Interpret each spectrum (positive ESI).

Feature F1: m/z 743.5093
#1 124.076 [8] C7H10NO+
#2 155.119 [10] C8H15N2O+
#3 161.118 [8] C8H17O3+
#4 179.114 [8] C5H15N4O3+
#5 222.048 [7]
#6 240.197 [14] C14H26NO2+
#7 241.198 [8]
#8 242.196 [8] C11H24N5O+
#9 264.171 [15] C14H22N3O2+
#10 268.191 [100] C15H26NO3+
#11 269.195 [20]
#12 280.080 [9]
#13 374.115 [8]
#14 381.275 [90]
#15 382.279 [37]
#16 438.820 [8]
#17 451.294 [8]
#18 471.125 [8]
#19 480.341 [10]
#20 490.188 [8]
#21 492.208 [14]
#22 493.220 [9]
#23 510.245 [8]
#24 565.393 [17]
#25 597.258 [8]
#26 655.326 [9]
#27 678.427 [13]
#28 684.378 [24]
#29 685.384 [10]
#30 687.853 [8]
#31 700.341 [48]
#32 701.339 [11]
#33 702.330 [10]
#34 726.476 [11] C40H64N5O7+ (NH3 lost)
#35 727.484 [10]
#36 741.348 [10]
ID: Best ion formula, uncertain: C40H67N6O7+. Estimated probability 0.65. Observed at 215 s.
Structure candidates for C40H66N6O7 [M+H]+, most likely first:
  Almiramide A, CC(=O)CCCCC(C)C(=O)N(C)C(C(=O)N(C)C(C(=O)NC(C(=O)N(C)C(C)C(=O)N(C)C(Cc1ccccc1)C(N)=O)C(C)C)C(C)C)C(C)C 0.29
  none of these 0.71

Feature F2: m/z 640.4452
#1 51.922 [4]
#2 96.089 [6]
#3 119.071 [4] C5H11O3+
#4 196.140 [4]
#5 206.157 [5]
#6 213.159 [4]
#7 222.187 [7] C14H24NO+
#8 223.196 [6]
#9 236.114 [4] C10H14N5O2+
#10 244.136 [8] C15H18NO2+
#11 245.138 [4]
#12 248.159 [4] C10H22N3O4+
#13 250.179 [100] C15H24NO2+
#14 251.182 [15]
#15 270.992 [4]
#16 292.199 [8]
#17 293.205 [4]
#18 323.201 [4] C22H27O2+
#19 338.254 [4]
#20 339.716 [5]
#21 347.237 [4] C25H31O+
#22 349.242 [5]
#23 350.247 [4]
#24 361.244 [5]
#25 462.331 [77]
#26 463.334 [24]
#27 497.259 [4]
#28 521.768 [5]
#29 597.699 [4]
#30 610.284 [4]
#31 611.238 [4]
#32 623.421 [15] C36H55N4O5+ (NH3 lost)
#33 624.420 [13]
#34 625.441 [5]
#35 635.245 [4]
#36 637.490 [4]
ID: Best ion formula, uncertain: C36H58N5O5+. Estimated probability 0.60. Observed at 264 s.
Structure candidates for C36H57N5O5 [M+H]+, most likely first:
  Dragonamide, C#CCCCCC(C)C(=O)N(C)C(C(=O)N(C)C(C(=O)N(C)C(C(=O)NC(Cc1ccccc1)C(N)=O)C(C)C)C(C)C)C(C)C 0.14
  C#CCCCC(C)C(=O)N(C)C(C(=O)N(C)C(C(=O)N(C)C(C(=O)N(C)C(Cc1ccccc1)C(N)=O)C(C)C)C(C)C)C(C)C 0.03
  C#CCCCCC(C)C(=O)N(C)C(C(=O)NC(C(=O)N(C)C(C(=O)N(C)C(Cc1ccccc1)C(N)=O)C(C)C)C(C)C)C(C)C (in silico) 0.03
  none of these 0.80

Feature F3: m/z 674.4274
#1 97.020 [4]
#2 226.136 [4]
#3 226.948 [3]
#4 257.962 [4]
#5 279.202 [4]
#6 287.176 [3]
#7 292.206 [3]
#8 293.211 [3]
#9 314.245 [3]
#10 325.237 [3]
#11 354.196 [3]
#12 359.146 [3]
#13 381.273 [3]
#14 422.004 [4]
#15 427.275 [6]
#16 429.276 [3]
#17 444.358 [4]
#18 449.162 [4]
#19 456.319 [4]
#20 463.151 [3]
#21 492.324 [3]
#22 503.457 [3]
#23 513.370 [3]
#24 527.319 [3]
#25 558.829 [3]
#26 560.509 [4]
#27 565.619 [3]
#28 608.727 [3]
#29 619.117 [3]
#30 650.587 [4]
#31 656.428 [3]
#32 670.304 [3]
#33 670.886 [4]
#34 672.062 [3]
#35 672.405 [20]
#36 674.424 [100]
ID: Best ion formula, uncertain: C37H57N5NaO5+. Another ion of the same compound would help confirm this. Observed at 280 s.

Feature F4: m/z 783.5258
#1 177.108 [12]
#2 185.038 [10]
#3 218.919 [10]
#4 236.160 [10]
#5 315.097 [11]
#6 319.267 [10] C21H35O2+
#7 354.277 [10]
#8 371.175 [10] C29H23+
#9 391.284 [15] C24H39O4+
#10 393.297 [39] C24H41O4+
#11 394.298 [11]
#12 413.219 [9] C21H33O8+
#13 413.259 [11]
#14 414.220 [9]
#15 415.280 [11] C26H39O4+
#16 441.208 [13] C22H33O9+
#17 447.345 [11] C28H47O4+
#18 485.234 [12] C24H37O10+
#19 489.401 [14]
#20 490.393 [13]
#21 497.309 [16] C27H45O8+
#22 509.309 [12] C28H45O8+
#23 512.298 [11]
#24 527.276 [10]
#25 569.334 [38] C30H49O10+
#26 570.316 [14]
#27 583.325 [16]
#28 611.375 [9] C33H55O10+
#29 612.373 [10]
#30 639.416 [17] C35H59O10+
#31 765.496 [9]
#32 766.496 [14]
#33 779.524 [39]
#34 780.532 [22]
#35 781.542 [24]
#36 783.523 [100] C43H75O12+ precursor
ID: Best ion formula, uncertain: C43H75O12+. Another ion of the same compound would help confirm this. Estimated probability 0.56. Observed at 602 s.

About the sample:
Sample origin: Cyanobacteria
MS platform: maXis
Preparation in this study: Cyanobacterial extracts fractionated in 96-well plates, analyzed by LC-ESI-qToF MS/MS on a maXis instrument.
Method: LC-ESI-qToF MS/MS, maXis
Data set: Cyanobacteria
